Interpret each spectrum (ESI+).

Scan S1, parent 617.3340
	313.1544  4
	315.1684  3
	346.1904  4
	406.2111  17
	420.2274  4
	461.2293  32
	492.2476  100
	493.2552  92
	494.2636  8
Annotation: Ion C35H45N4O6+, likely [M+H]+ of C35H44N4O6; structure open. Confidence 0.86. Eluted at 513 s.
Annotated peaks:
346.1904 C22H24N3O+
406.2111 C24H28N3O3+
461.2293 C29H33O5+
492.2476 C28H34N3O5+
493.2552 C30H37O6+
494.2636 C28H36N3O5+
Possible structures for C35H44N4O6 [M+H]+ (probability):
0.30 CCC1=C(C)C(C=c2[nH]c(=Cc3[nH]c(CC4NC(=O)C(C)=C4CC)c(C)c3CCC(=O)OC)c(CCC(=O)OC)c2C)=NC1=O
0.06 CCC1=C(C)C(C=c2[nH]c(=Cc3[nH]c(CC4NC(=O)C(CC)=C4C)c(C)c3CCC(=O)OC)c(CCC(=O)OC)c2C)=NC1=O
0.04 CCC1=C(C)C(=O)N=C1C=c1[nH]c(=Cc2[nH]c(CC3NC(=O)C(C)=C3CC)c(C)c2CCC(=O)OC)c(CCC(=O)OC)c1C
0.60 none of these

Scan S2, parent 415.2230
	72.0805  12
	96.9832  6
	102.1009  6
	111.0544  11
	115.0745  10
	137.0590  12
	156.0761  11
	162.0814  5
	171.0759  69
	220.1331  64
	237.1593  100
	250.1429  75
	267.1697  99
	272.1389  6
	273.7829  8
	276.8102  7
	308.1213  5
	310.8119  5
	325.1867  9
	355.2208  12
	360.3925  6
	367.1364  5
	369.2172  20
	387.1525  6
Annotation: By mass alone: 171.0759 C7H11N2O3+, 156.0761 C6H10N3O2+, 137.0590 C8H9O2+, 115.0745 C6H11O2+, 111.0544 C5H7N2O+, 72.0805 C4H10N+. Eluted at 281 s.

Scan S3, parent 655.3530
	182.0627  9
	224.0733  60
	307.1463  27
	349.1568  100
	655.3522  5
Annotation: Ranked ion formulas (unconfirmed): C35H51N4O6S+, score 0.11. Eluted at 512 s.

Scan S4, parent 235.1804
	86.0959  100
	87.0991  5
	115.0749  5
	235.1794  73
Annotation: Ion C14H23N2O+, likely [M+H]+ of C14H22N2O; structure open. A better scan would help confirm this. Confidence 0.93. Eluted at 214 s.
Annotated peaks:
86.0959 C5H12N+
235.1794 precursor

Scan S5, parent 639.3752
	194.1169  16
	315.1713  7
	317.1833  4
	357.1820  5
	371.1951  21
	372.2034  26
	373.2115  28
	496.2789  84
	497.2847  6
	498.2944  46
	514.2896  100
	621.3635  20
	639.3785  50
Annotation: Ion C35H51N4O7+, likely [M+H]+ of C35H50N4O7; structure open. Class: Tetrapyrroles and derivatives. Confidence 0.81. Eluted at 458 s.
Annotated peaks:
194.1169 C11H16NO2+
371.1951 C21H27N2O4+
372.2034 C21H28N2O4+•
373.2115 C21H29N2O4+
496.2789 C28H38N3O5+
498.2944 C28H40N3O5+
514.2896 C28H40N3O6+
621.3635 C35H49N4O6+ (loss of H2O)
639.3785 precursor

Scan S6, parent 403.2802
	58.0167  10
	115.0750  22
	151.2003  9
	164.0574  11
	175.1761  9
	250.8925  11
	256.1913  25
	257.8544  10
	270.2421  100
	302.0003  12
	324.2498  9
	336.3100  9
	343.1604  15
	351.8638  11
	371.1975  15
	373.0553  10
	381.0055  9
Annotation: Ranked ion formulas (unconfirmed): C20H39N2O6+, score 0.08. By mass alone: 115.0750 C6H11O2+. Eluted at 431 s.

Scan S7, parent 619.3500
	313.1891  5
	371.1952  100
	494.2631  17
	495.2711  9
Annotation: Ion formula probably C35H47N4O6+. Another ion of the same compound would help confirm this. Confidence 0.56. Eluted at 484 s.
Annotated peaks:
313.1891 C19H25N2O2+
371.1952 C21H27N2O4+
494.2631 C28H36N3O5+
495.2711 C30H39O6+

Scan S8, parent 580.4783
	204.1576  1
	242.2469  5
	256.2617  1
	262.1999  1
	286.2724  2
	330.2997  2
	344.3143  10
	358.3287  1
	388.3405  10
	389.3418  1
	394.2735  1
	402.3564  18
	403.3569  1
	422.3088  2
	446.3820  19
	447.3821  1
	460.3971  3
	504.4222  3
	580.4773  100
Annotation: Ranked ion formulas (unconfirmed): C31H66NO8+, score 0.88. Assuming C31H66NO8+: main product ions: 504.4222 C28H58NO6+, 460.3971 C26H54NO5+, 447.3821 C29H51O3+, 446.3820 C25H52NO5+, 422.3088 C21H44NO7+, 402.3564 C23H48NO4+, 388.3405 C22H46NO4+, 344.3143 C20H42NO3+, 330.2997 C19H40NO3+, 286.2724 C17H36NO2+, 262.1999 C13H28NO4+, 242.2469 C15H32NO+, 204.1576 C10H22NO3+. Eluted at 535 s.

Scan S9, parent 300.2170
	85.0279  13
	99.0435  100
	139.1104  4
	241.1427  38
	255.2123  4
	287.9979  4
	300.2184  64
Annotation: Ranked ion formulas (unconfirmed): C16H30NO4+, score 0.72. The first would be C16H29NO4 as [M+H]+. Assuming C16H30NO4+: fragment formulas: 241.1427 C13H21O4+, 99.0435 C5H7O2+, 85.0279 C4H5O2+. Neutral losses: C3H9N to 241.1427. Eluted at 414 s.

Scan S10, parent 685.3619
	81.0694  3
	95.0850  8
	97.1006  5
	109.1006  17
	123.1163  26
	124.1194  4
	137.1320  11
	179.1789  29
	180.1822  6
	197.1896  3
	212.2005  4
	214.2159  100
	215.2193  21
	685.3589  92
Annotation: Composition C29H58NaO16+; not identified further. Another ion of the same compound would help confirm this. Eluted at 293 s.

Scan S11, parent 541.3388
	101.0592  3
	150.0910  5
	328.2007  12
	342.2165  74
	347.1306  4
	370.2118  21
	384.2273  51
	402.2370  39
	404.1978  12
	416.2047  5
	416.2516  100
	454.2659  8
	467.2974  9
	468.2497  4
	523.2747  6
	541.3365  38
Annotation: Ion C30H45N4O5+, likely [M+H]+ of C30H44N4O5; structure open. Confidence 0.89. Eluted at 494 s.
Annotated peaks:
150.0910 C9H12NO+
328.2007 C19H26N3O2+
342.2165 C20H28N3O2+
384.2273 C22H30N3O3+
402.2370 C22H32N3O4+
416.2516 C23H34N3O4+
541.3365 precursor

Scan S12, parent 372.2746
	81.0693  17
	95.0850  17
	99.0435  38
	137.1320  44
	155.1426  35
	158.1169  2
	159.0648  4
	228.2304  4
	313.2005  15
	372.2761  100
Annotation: Ranked ion formulas (unconfirmed): C20H38NO5+, score 0.89. Assuming C20H38NO5+: fragments: 228.2304 C14H30NO+, 159.0648 C7H11O4+, 158.1169 C8H16NO2+, 155.1426 C10H19O+, 137.1320 C10H17+, 99.0435 C5H7O2+, 95.0850 C7H11+, 81.0693 C6H9+. Neutral losses: C3H9N to 313.2005. Eluted at 501 s.

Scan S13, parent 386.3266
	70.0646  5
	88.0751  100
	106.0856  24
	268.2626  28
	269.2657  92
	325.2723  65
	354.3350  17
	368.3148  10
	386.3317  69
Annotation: By mass alone: 106.0856 C4H12NO2+, 88.0751 C4H10NO+. Eluted at 536 s.

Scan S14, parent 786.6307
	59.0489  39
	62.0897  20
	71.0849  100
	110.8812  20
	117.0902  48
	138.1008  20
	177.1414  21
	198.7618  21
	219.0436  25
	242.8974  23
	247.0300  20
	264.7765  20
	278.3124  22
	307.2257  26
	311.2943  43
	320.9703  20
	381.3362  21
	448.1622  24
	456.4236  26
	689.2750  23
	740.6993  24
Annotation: By mass alone: 117.0902 C6H13O2+, 71.0849 C5H11+, 59.0489 C3H7O+. Eluted at 689 s.

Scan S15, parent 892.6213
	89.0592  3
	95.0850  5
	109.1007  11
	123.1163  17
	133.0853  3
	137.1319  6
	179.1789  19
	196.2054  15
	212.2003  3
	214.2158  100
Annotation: By mass alone: 137.1319 C10H17+, 123.1163 C9H15+, 109.1007 C8H13+, 95.0850 C7H11+. Eluted at 266 s.

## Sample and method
Source given for the study: environmental samples
MS platform: LTQ Orbitrap Elite
Study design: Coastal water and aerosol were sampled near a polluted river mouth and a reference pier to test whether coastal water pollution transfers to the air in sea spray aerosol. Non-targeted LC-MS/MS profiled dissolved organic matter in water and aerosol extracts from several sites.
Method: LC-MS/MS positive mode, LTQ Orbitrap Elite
Site: Tijuana River
Latitude and longitude as deposited: 32.55 N, 117.08 W
Setting: river water (Tijuana River)
Extract: PPL solid-phase extraction
Material: seawater or river water
Study: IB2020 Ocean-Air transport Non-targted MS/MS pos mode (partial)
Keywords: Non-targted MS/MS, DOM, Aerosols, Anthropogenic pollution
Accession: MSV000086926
